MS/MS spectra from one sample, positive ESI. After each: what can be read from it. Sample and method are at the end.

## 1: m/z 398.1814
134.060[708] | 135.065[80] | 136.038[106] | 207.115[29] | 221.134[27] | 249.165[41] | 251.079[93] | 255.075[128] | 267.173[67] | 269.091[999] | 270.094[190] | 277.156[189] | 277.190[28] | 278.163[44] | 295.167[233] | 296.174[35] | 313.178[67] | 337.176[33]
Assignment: Unknown. Eluted at 6.8 min.

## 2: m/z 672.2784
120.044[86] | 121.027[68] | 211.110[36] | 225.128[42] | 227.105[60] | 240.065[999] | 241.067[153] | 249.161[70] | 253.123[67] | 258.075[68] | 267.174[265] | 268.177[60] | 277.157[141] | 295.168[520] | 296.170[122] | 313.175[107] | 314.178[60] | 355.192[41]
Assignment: Formula candidates: C38H42NO10+, score 0.24. Eluted at 7.0 min.

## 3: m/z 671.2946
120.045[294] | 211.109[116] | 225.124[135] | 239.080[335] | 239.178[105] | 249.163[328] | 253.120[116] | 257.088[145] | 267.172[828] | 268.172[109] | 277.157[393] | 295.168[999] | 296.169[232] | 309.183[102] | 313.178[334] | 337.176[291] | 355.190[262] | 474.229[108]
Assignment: C38H43N2O9+; most likely C38H42N2O9 as [M+H]+. No structure assigned. Likely class: Prenol lipids. Eluted at 7.3 min.
Fragment ions: 120.045 C7H6NO+; 225.124 C11H17N2O3+; 239.080 C14H11N2O2+; 249.163 C19H21+; 257.088 C8H17O9+; 355.190 C22H27O4+; 474.229 C29H32NO5+
Structure candidates for C38H42N2O9 [M+H]+, most likely first: CC(=O)OCC1=CC2C(=O)C3(C=C(C)C(OC(C)=O)C3(O)C1OC(=O)c1ccccc1NC(=O)c1ccccc1N)C(C)CC1C2C1(C)C 7%; CC(=O)OCC1=CC2C(=O)C3(C=C(C)C(OC(=O)c4ccccc4NC(=O)c4ccccc4N)C3(O)C1OC(C)=O)C(C)CC1C2C1(C)C 4%; not listed 89%

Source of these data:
Source: Euphorbia milii
MS platform: Maxis II q-TOF
Preparation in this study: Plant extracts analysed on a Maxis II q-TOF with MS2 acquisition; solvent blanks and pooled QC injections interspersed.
Material: stem
Dataset: Various plant parts
Repository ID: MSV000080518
